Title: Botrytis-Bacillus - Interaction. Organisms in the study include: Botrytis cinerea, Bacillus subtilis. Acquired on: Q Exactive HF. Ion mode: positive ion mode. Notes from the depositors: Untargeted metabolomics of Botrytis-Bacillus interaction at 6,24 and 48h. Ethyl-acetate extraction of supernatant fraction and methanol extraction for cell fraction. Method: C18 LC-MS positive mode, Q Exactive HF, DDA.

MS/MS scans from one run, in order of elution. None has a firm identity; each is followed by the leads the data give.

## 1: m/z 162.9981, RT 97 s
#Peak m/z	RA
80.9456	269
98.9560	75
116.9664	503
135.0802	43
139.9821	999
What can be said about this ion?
Likely inorganic or metal-containing ion.

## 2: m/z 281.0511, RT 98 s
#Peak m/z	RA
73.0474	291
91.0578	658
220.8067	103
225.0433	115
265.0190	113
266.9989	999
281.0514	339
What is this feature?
Likely siloxane background ion.

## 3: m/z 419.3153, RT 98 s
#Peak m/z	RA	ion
57.0706	456	C4H9+
71.0861	999	C5H11+
85.1017	446	C6H13+
127.1020	48
149.0235	912	C8H5O3+
218.8500	61
218.8852	194
303.3110	42
Annotation?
C26H43O4+; most likely C26H42O4 as [M+H]+. No structure assigned.
Chance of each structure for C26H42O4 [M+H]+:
Diisononyl phthalate, CC(C)CCCCCCOC(=O)c1ccccc1C(=O)OCCCCCCC(C)C, p=30%
Bis(3,5,5-trimethylhexyl) phthalate, CC(CCOC(=O)c1ccccc1C(=O)OCCC(C)CC(C)(C)C)CC(C)(C)C, p=5%
bis(2,4-dimethylheptyl) benzene-1,2-dicarboxylate, CCCC(C)CC(C)COC(=O)c1ccccc1C(=O)OCC(C)CC(C)CCC, p=3%
none of these, p=62%

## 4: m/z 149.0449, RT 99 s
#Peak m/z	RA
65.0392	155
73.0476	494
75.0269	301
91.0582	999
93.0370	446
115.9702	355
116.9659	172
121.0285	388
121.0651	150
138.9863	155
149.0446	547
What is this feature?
No confident formula. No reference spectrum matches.

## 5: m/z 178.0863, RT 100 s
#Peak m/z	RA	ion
59.0498	32
88.0220	394
118.0655	48	C8H8N+ (C2H4O2 lost)
132.0444	149	C8H6NO+ (C2H6O lost)
132.0811	261	C9H10N+ (CH2O2 lost)
136.0754	52	C8H10NO+ (C2H2O lost)
142.0649	48	C10H8N+ (2 H2O lost)
159.0743	30
160.0756	999	C10H10NO+ (H2O lost)
172.9917	51
178.0861	202	precursor
What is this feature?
C10H12NO2+; most likely C10H11NO2 as [M+H]+. No structure assigned.
Chance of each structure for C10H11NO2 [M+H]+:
3-(2-hydroxyethyl)-1,3-dihydroindol-2-one, O=C1Nc2ccccc2C1CCO, p=9%
3-hydroxy-1,3,4,5-tetrahydro-1-benzazepin-2-one, O=C1Nc2ccccc2CCC1O, p=8%
3a-Hydroxyfuroindoline, OC12CCOC1Nc1ccccc12, p=4%
CC1c2ccccc2NC(=O)C1O (in silico), p=3%
none of these, p=76%

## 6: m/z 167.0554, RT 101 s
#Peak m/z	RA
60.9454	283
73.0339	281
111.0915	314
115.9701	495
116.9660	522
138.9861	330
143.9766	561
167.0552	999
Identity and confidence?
Likely inorganic or metal-containing ion. This scan alone may not settle the call.

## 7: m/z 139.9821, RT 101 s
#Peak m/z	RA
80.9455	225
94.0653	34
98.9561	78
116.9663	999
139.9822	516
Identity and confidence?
Likely inorganic or metal-containing ion.

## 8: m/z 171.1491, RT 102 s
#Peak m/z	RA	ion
55.0548	104	C4H7+
72.0450	882	C3H6NO+ (C6H13N lost)
72.0812	33
83.0861	241	C6H11+ (C3H8N2O lost)
89.0714	999	C3H9N2O+ (C6H10 lost)
100.1122	121	C6H14N+ (C3H5NO lost)
142.1465	32
171.1491	847	precursor
Identity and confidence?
C9H19N2O+; most likely C9H18N2O as [M+H]+. No structure assigned.
Chance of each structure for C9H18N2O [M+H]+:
3-Cyclohexyl-1,1-dimethylurea, CN(C)C(=O)NC1CCCCC1, p=28%
none of these, p=72%

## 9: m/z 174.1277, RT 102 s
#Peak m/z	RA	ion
57.0706	29	C4H9+
86.0969	129	C5H12N+ (C7H4 lost)
118.0652	88	C8H8N+ (C4H8 lost)
132.0806	201	C9H10N+ (C3H6 lost)
145.0889	55	C10H11N+•
146.0964	33	C10H12N+ (C2H4 lost)
159.1040	72	C11H13N+•
169.0351	31
174.1277	999	precursor
Best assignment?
[M+H]+ of C12H15N; probably 2,2,4-Trimethyl-1,2-dihydroquinoline, CC1=CC(C)(C)Nc2ccccc21 or a near isomer.
Chance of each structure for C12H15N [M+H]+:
2,2,4-Trimethyl-1,2-dihydroquinoline, CC1=CC(C)(C)Nc2ccccc21, p=48%
none of these, p=52%

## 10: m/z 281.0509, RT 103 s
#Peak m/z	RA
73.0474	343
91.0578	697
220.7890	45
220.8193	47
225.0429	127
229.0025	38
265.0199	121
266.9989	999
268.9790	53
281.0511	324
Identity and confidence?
Likely siloxane background ion.

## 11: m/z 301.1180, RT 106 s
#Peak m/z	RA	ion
185.0708	119	C11H9N2O+
211.0866	236	C13H11N2O+ (C3H6O3 lost)
213.0655	39
235.0864	57	C15H11N2O+ (CH6O3 lost)
239.0813	193	C14H11N2O2+ (C2H6O2 lost)
247.0864	96	C16H11N2O+ (3 H2O lost)
265.0969	62	C16H13N2O2+ (2 H2O lost)
283.1075	999	C16H15N2O3+ (H2O lost)
301.1177	52	precursor
What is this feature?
Tentatively 3,4,5-trihydroxy-1-(9H-pyrido[3,4-b]indol-1-yl)pentan-1-one, O=C(CC(O)C(O)CO)c1nccc2c1[nH]c1ccccc12 (C16H16N2O4, [M+H]+).
Chance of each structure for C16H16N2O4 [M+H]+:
3,4,5-trihydroxy-1-(9H-pyrido[3,4-b]indol-1-yl)pentan-1-one, O=C(CC(O)C(O)CO)c1nccc2c1[nH]c1ccccc12, p=64%
3,4,5-trihydroxy-2-(9H-pyrido[3,4-b]indol-1-yl)pentanal, O=CC(c1nccc2c1[nH]c1ccccc12)C(O)C(O)CO, p=3%
none of these, p=33%

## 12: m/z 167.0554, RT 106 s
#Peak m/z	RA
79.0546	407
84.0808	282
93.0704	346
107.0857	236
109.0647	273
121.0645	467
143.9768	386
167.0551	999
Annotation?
Likely inorganic or metal-containing ion. This scan alone may not settle the call.

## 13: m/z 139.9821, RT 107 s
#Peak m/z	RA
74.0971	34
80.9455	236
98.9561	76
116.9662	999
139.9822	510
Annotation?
Likely inorganic or metal-containing ion.

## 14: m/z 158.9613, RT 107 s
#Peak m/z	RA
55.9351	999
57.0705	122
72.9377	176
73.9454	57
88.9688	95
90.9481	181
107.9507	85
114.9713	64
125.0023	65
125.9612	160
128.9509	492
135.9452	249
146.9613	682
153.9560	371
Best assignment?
Likely inorganic or metal-containing ion.

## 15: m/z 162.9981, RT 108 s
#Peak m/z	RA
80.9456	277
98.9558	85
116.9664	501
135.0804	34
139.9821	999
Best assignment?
Likely inorganic or metal-containing ion.
